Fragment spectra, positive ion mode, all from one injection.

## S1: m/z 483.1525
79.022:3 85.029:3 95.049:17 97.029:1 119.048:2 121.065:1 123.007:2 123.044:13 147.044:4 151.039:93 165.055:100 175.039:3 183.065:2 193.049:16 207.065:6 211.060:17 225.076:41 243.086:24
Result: By mass alone: 123.044 C7H7O2+, 95.049 C6H7O+. Tentative formulas, best first: C19H31O12S+ (score 0.20, explains 98%); C26H24N2NaO6+ (score 0.09, explains 95%). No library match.

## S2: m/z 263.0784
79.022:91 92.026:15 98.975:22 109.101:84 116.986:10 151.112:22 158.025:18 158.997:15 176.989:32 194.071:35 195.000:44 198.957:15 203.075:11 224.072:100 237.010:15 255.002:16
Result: By mass alone: 109.101 C8H13+. No confident formula. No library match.

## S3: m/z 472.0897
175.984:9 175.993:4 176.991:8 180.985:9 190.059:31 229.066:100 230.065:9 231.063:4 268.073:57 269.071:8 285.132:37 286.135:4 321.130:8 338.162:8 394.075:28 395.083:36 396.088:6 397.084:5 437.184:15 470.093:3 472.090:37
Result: Reads as inorganic or metal-containing ion. A better scan would help confirm this.

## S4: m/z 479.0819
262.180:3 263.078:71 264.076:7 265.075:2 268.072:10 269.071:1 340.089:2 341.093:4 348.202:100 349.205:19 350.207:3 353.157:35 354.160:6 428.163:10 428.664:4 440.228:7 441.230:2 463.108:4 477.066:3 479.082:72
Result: Ion formula C21H19O13+; adduct and structure open. A better scan would help confirm this. Much of the strong signal is not assigned to this ion.

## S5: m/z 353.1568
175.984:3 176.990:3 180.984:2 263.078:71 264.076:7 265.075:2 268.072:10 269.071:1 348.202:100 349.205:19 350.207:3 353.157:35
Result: Ion formula C16H26NaO7+; adduct and structure open. Another ion of the same compound would help confirm this. Much of the strong signal is not assigned to this ion.

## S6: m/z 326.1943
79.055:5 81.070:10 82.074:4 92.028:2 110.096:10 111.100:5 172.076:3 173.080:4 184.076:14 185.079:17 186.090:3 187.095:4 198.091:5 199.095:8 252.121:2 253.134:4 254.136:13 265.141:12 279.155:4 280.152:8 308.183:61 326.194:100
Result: Ion formula C20H25N2O2+; adduct and structure open. The selected precursor is its M+1 isotope peak.

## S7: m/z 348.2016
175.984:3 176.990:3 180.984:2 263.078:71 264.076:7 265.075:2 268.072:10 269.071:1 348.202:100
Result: Ion formula C16H30NO7+; adduct and structure open. A better scan would help confirm this.

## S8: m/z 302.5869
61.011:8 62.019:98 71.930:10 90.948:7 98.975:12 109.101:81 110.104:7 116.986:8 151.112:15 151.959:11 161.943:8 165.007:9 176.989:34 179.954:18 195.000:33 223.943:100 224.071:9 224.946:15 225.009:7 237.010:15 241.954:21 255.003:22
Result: No confident formula. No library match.
